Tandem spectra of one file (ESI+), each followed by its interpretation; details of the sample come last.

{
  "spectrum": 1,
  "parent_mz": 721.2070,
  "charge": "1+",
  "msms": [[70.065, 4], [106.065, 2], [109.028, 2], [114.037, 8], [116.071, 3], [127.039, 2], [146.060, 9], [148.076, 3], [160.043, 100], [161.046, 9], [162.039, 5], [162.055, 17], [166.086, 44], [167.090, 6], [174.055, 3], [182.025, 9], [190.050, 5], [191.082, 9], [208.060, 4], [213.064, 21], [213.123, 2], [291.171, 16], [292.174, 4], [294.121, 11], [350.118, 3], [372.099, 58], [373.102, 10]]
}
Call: Tentative composition C32H38N6NaO8S2+. Another ion of the same compound would help confirm this. Confidence 0.62. tR 2.7 min.
Peaks:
- 291.171: C16H23N2O3+
- 213.064: C10H10N2NaO2+
- 191.082: C10H11N2O2+
- 190.050: C10H8NO3+
- 166.086: C9H12NO2+
- 162.055: C9H8NO2+
- 160.043: C6H10NO2S+
- 146.060: C9H8NO+
- 114.037: C5H8NS+
- 70.065: C4H8N+

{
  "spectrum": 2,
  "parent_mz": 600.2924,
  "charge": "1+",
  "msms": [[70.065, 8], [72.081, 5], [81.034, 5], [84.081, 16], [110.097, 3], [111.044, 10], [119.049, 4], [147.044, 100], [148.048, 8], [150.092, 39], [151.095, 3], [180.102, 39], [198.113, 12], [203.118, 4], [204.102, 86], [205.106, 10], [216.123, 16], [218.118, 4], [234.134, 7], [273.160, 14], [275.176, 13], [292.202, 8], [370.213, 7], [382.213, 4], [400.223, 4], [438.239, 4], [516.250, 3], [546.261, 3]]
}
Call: C31H42N3O9+; most likely C31H41N3O9 as [M+H]+. No structure assigned. Confidence 0.87. tR 2.6 min.
Peaks:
- 400.223: C22H30N3O4+
- 370.213: C21H28N3O3+
- 292.202: C16H26N3O2+
- 275.176: C16H23N2O2+
- 273.160: C16H21N2O2+
- 234.134: C10H20NO5+
- 218.118: C13H16NO2+
- 216.123: C10H18NO4+
- 204.102: C12H14NO2+
- 198.113: C10H16NO3+
- 180.102: C10H14NO2+
- 150.092: C9H12NO+
- 147.044: C9H7O2+
- 119.049: C8H7O+
- 111.044: C6H7O2+
- 84.081: C5H10N+
- 81.034: C5H5O+
- 72.081: C4H10N+
- 70.065: C4H8N+

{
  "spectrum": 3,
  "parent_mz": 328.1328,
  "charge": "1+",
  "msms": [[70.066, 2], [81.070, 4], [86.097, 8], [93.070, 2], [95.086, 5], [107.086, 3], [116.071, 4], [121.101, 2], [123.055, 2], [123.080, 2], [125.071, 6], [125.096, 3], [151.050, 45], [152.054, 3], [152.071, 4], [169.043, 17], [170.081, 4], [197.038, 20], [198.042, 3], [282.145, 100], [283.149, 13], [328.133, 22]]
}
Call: Tentative formulas, best first: C14H22N3O4S+, score 0.54. The first would be C14H21N3O4S as [M+H]+. If C14H22N3O4S+: peaks explained: 282.145 C13H20N3O4+, 197.038 C8H9N2O2S+, 170.081 C8H12NO3+, 169.043 C7H9N2OS+, 151.050 C7H7N2O2+, 125.071 C6H9N2O+, 116.071 C5H10NO2+, 95.086 C7H11+, 86.097 C5H12N+. tR 2.7 min.

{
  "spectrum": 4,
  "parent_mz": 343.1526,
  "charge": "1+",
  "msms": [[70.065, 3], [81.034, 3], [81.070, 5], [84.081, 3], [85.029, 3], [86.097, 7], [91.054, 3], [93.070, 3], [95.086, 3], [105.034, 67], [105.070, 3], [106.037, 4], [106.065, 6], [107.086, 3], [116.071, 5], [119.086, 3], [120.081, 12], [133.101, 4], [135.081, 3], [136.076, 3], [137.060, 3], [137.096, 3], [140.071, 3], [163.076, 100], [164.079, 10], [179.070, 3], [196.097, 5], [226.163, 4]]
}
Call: Low-mass fragments fit 120.081 C8H10N+, 116.071 C5H10NO2+, 106.065 C7H8N+, 86.097 C5H12N+, 81.070 C6H9+. tR 2.7 min.

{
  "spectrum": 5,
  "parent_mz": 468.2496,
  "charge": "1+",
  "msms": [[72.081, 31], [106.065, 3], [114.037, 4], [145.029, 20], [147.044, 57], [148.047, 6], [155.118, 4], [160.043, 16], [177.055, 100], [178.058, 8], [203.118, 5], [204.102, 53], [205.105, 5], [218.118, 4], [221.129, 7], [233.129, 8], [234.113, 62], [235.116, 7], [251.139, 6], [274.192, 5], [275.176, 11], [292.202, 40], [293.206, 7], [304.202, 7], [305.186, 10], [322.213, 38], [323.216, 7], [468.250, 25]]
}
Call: [M+H]+ of C26H33N3O5; a weak lead is COc1cc(C=CC(=O)NCCCCN(CCCN)C(=O)C=Cc2ccc(O)cc2)ccc1O or something close to it. Confidence 0.53. tR 2.7 min.
Peaks:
- 468.250: C26H34N3O5+ (precursor)
- 322.213: C17H28N3O3+
- 305.186: C17H25N2O3+
- 304.202: C17H26N3O2+
- 292.202: C16H26N3O2+
- 275.176: C16H23N2O2+
- 274.192: C16H24N3O+
- 251.139: C13H19N2O3+
- 234.113: C13H16NO3+
- 233.129: C13H17N2O2+
- 221.129: C12H17N2O2+
- 204.102: C12H14NO2+
- 203.118: C12H15N2O+
- 177.055: C10H9O3+
- 147.044: C9H7O2+
- 145.029: C9H5O2+
- 72.081: C4H10N+
Structure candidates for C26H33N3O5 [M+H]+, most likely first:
- COc1cc(C=CC(=O)NCCCCN(CCCN)C(=O)C=Cc2ccc(O)cc2)ccc1O (0.12)
- COc1cc(C=CC(=O)NCCCCNCCCNC(=O)C=Cc2ccc(O)cc2)ccc1O (0.11)
- COc1cc(C=CC(=O)N(CCCCN)CCCNC(=O)C=Cc2ccc(O)cc2)ccc1O (0.10)
- COc1cc(C=CC(=O)NCCCNCCCCNC(=O)C=Cc2ccc(O)cc2)ccc1O (0.05)
- none of these (0.62)

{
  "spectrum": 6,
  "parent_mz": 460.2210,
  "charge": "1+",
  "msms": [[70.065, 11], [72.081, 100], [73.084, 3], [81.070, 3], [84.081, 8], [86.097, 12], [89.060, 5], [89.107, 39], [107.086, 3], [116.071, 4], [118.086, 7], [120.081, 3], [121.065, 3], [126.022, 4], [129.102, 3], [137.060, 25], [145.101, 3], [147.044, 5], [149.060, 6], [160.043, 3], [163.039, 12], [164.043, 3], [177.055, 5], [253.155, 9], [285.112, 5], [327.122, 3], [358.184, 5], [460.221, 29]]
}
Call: Tentative composition C25H31N3NaO4+. This scan alone may not settle the call. Confidence 0.72. tR 2.7 min.
Peaks:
- 460.221: C25H31N3NaO4+ (precursor)
- 285.112: C17H17O4+
- 253.155: C13H21N2O3+
- 177.055: C10H9O3+
- 163.039: C9H7O3+
- 149.060: C9H9O2+
- 147.044: C9H7O2+
- 137.060: C8H9O2+
- 118.086: C5H12NO2+
- 89.107: C4H13N2+
- 86.097: C5H12N+
- 84.081: C5H10N+
- 72.081: C4H10N+
- 70.065: C4H8N+

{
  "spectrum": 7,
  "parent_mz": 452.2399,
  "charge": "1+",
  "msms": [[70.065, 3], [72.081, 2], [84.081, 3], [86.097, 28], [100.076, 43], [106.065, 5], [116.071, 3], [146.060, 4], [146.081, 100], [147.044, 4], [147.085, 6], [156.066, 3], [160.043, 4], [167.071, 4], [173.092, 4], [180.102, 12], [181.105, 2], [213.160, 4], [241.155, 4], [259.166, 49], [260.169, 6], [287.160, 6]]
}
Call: C22H34N3O7+; most likely C22H33N3O7 as [M+H]+. No structure assigned. Confidence 0.88. tR 2.7 min.
Peaks:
- 287.160: C13H23N2O5+
- 259.166: C12H23N2O4+
- 241.155: C12H21N2O3+
- 213.160: C11H21N2O2+
- 180.102: C10H14NO2+
- 147.044: C9H7O2+
- 146.081: C6H12NO3+
- 146.060: C9H8NO+
- 106.065: C7H8N+
- 100.076: C5H10NO+
- 86.097: C5H12N+

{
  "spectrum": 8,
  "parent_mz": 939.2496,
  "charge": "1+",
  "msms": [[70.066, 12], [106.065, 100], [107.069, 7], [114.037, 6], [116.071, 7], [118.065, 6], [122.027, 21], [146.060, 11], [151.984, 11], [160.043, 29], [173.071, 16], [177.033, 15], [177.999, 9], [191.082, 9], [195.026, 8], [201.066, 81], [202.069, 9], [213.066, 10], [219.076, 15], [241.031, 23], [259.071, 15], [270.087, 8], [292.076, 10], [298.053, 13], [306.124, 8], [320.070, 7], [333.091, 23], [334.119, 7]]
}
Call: Low-mass fragments fit 118.065 C8H8N+, 116.071 C5H10NO2+, 106.065 C7H8N+, 70.066 C4H8N+. tR 2.7 min.

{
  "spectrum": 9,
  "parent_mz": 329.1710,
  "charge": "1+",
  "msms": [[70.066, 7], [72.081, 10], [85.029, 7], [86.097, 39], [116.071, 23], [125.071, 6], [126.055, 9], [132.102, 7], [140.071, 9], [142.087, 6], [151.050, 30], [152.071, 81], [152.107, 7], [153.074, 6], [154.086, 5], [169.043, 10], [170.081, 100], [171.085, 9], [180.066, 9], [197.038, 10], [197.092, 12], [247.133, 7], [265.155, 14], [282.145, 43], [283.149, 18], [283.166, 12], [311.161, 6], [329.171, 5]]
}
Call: C15H25N2O6+; most likely C15H24N2O6 as [M+H]+. No structure assigned. Confidence 0.85. tR 2.7 min.
Peaks:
- 329.171: C15H25N2O6+ (precursor)
- 311.161: C15H23N2O5+
- 283.166: C14H23N2O4+
- 265.155: C14H21N2O3+
- 197.092: C9H13N2O3+
- 180.066: C9H10NO3+
- 170.081: C8H12NO3+
- 154.086: C8H12NO2+
- 152.107: C9H14NO+
- 152.071: C8H10NO2+
- 151.050: C7H7N2O2+
- 142.087: C7H12NO2+
- 140.071: C7H10NO2+
- 132.102: C6H14NO2+
- 126.055: C6H8NO2+
- 125.071: C6H9N2O+
- 116.071: C5H10NO2+
- 86.097: C5H12N+
- 85.029: C4H5O2+
- 72.081: C4H10N+
- 70.066: C4H8N+

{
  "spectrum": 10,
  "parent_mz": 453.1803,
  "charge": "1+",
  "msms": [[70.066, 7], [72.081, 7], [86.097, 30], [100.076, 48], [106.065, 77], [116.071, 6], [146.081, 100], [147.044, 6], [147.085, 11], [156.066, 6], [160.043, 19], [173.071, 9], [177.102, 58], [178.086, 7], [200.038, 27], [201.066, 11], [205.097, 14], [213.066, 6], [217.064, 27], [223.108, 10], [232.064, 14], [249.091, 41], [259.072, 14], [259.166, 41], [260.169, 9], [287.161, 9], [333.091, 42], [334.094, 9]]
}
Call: Low-mass fragments fit 156.066 C7H10NO3+, 146.081 C6H12NO3+, 116.071 C5H10NO2+, 106.065 C7H8N+, 100.076 C5H10NO+, 86.097 C5H12N+, 72.081 C4H10N+, 70.066 C4H8N+. Often a marker: 86.097 (leucine or isoleucine immonium); isomers are possible. Tentative formulas, best first: C20H29N4O6S+, score 0.20. tR 2.7 min.

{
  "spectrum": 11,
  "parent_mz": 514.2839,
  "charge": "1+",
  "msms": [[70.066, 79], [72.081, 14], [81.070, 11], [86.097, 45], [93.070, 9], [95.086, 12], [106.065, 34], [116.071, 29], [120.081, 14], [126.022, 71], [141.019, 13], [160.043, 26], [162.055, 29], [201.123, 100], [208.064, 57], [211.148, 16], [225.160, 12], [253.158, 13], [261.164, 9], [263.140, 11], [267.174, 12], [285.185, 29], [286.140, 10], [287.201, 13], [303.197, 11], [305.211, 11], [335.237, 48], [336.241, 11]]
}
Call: Ion formula C26H44NO7S+; adduct and structure open. This scan alone may not settle the call. Confidence 0.98. tR 2.7 min.
Peaks:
- 335.237: C24H31O+
- 303.197: C19H27O3+
- 287.201: C19H27O2+
- 285.185: C19H25O2+
- 267.174: C19H23O+
- 261.164: C20H21+
- 211.148: C16H19+
- 208.064: C7H14NO4S+
- 162.055: C9H8NO2+
- 160.043: C6H10NO2S+
- 141.019: C6H5O4+
- 126.022: C2H8NO3S+
- 120.081: C8H10N+
- 116.071: C5H10NO2+
- 106.065: C7H8N+
- 95.086: C7H11+
- 93.070: C7H9+
- 86.097: C5H12N+
- 81.070: C6H9+
- 72.081: C4H10N+
- 70.066: C4H8N+

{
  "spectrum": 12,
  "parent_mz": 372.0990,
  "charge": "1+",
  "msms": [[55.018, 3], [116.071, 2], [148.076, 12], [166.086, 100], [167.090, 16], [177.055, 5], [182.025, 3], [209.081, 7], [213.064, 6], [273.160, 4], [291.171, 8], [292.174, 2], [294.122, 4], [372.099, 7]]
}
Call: Likely Ampicillin, CC1(C)SC2C(NC(=O)C(N)c3ccccc3)C(=O)N2C1C(=O)O or a close isomer (C16H19N3O4S, [M+Na]+). Another ion of the same compound would help confirm this. Confidence 0.71. tR 2.7 min.
Peaks:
- 372.099: C16H19N3NaO4S+ (precursor)
- 294.122: C15H17N3NaO2+
- 213.064: C10H10N2NaO2+
- 209.081: C11H13O4+
- 177.055: C10H9O3+
- 166.086: C9H12NO2+
- 148.076: C9H10NO+

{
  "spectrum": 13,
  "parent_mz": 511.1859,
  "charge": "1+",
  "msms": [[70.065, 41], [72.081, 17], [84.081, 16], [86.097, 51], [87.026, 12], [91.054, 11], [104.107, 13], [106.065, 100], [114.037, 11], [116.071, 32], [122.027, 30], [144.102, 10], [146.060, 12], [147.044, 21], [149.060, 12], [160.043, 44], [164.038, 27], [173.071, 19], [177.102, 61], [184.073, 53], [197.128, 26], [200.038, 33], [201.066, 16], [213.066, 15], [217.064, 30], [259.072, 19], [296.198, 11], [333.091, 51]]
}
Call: Low-mass fragments fit 144.102 C7H14NO2+, 116.071 C5H10NO2+, 106.065 C7H8N+, 104.107 C5H14NO+, 91.054 C7H7+, 86.097 C5H12N+, 84.081 C5H10N+, 72.081 C4H10N+, 70.065 C4H8N+. Often a marker: 84.081 (lysine or pipecolate immonium), 70.065 (proline immonium); isomers are possible. Tentative formulas, best first: C22H31N4O8S+, score 0.22. tR 2.7 min.

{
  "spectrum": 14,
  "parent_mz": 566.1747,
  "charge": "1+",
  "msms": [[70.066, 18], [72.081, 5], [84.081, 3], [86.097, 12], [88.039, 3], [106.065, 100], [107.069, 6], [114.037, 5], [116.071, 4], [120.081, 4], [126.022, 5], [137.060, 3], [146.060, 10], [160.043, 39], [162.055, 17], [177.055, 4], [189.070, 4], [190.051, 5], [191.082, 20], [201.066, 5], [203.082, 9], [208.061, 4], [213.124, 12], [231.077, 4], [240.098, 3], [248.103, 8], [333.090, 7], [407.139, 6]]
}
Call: C24H32N5O7S2+; most likely C24H31N5O7S2 as [M+H]+. No structure assigned. Confidence 0.74. tR 2.6 min.
Peaks:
- 407.139: C18H23N4O5S+
- 248.103: C12H14N3O3+
- 213.124: C10H17N2O3+
- 208.061: C10H10NO4+
- 203.082: C11H11N2O2+
- 191.082: C10H11N2O2+
- 190.051: C10H8NO3+
- 162.055: C9H8NO2+
- 160.043: C6H10NO2S+
- 146.060: C9H8NO+
- 126.022: C2H8NO3S+
- 114.037: C5H8NS+
- 106.065: C7H8N+
- 86.097: C5H12N+
- 72.081: C4H10N+
- 70.066: C4H8N+
Structure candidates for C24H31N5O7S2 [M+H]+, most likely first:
- CC1(C)SC(C(NC(=O)C(N)c2ccccc2)C(=O)NC2C(=O)N3C2SC(C)(C)C3C(=O)O)NC1C(=O)O (in silico) (0.13)
- none of these (0.87)

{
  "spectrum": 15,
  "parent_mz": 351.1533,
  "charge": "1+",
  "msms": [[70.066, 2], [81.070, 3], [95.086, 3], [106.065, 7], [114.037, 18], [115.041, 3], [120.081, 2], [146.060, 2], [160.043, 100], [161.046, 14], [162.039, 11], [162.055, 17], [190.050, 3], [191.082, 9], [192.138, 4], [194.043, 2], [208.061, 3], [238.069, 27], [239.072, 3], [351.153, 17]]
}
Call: Tentative composition C15H24N2NaO6+. Another ion of the same compound would help confirm this. Some main peaks are unassigned, so the spectrum may be mixed. tR 2.6 min.

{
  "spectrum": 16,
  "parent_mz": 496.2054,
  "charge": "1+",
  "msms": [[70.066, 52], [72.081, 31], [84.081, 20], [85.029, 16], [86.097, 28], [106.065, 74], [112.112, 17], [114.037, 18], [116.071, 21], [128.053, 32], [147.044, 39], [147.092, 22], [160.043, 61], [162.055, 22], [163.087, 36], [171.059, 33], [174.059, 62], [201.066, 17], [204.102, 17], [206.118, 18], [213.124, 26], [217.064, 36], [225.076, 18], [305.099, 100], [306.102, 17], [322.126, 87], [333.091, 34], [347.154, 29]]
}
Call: Low-mass fragments fit 147.092 C9H11N2+, 116.071 C5H10NO2+, 112.112 C7H14N+, 106.065 C7H8N+, 86.097 C5H12N+, 85.029 C4H5O2+, 84.081 C5H10N+, 72.081 C4H10N+, 70.066 C4H8N+. Often a marker: 86.097 (leucine or isoleucine immonium), 84.081 (lysine or pipecolate immonium), 70.066 (proline immonium); isomers are possible. Tentative formulas, best first: C22H34N5O4S2+, score 0.25. tR 2.6 min.

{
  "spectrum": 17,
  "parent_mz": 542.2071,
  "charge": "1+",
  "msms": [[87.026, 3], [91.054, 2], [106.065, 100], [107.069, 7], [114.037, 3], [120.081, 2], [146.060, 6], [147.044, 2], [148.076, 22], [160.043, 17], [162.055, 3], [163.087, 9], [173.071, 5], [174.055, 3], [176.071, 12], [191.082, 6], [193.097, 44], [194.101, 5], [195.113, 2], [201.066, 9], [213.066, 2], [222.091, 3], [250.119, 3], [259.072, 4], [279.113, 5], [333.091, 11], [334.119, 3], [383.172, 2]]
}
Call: C26H32N5O6S+; most likely C26H31N5O6S as [M+H]+. No structure assigned. Confidence 0.74. tR 2.7 min.
Peaks:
- 193.097: C10H13N2O2+
- 191.082: C10H11N2O2+
- 176.071: C10H10NO2+
- 173.071: C10H9N2O+
- 163.087: C9H11N2O+
- 160.043: C6H10NO2S+
- 148.076: C9H10NO+
- 146.060: C9H8NO+
- 106.065: C7H8N+

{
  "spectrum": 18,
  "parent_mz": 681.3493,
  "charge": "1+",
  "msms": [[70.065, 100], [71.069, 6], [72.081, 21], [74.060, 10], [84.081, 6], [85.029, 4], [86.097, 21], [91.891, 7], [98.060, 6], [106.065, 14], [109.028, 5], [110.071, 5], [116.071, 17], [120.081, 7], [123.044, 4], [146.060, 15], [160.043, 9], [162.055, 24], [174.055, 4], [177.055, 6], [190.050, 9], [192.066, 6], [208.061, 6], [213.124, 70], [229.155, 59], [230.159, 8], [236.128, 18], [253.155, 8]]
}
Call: Low-mass fragments fit 120.081 C8H10N+, 116.071 C5H10NO2+, 106.065 C7H8N+, 98.060 C5H8NO+, 86.097 C5H12N+, 84.081 C5H10N+, 74.060 C3H8NO+, 72.081 C4H10N+, 70.065 C4H8N+. Often a marker: 86.097 (leucine or isoleucine immonium), 70.065 (proline immonium); isomers are possible. tR 2.6 min.

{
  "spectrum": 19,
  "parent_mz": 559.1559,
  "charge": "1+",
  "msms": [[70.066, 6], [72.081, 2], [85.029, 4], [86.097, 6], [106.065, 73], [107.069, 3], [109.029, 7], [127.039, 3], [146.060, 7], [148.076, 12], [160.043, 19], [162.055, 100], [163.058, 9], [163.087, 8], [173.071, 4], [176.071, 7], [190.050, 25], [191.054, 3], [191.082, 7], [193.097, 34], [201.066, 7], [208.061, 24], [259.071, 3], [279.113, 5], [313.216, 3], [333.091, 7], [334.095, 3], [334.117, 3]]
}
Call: Low-mass fragments fit 109.029 C6H5O2+, 106.065 C7H8N+, 86.097 C5H12N+, 70.066 C4H8N+. Tentative formulas, best first: C26H27N2O12+, score 0.36. tR 2.7 min.

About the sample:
Organism or sample type: Mus musculus
Acquired on: Q Exactive
Method: C18 positive mode DDA Q Exactive
Material: feces
Data set: Maternal Infant Mouse Antibiotics
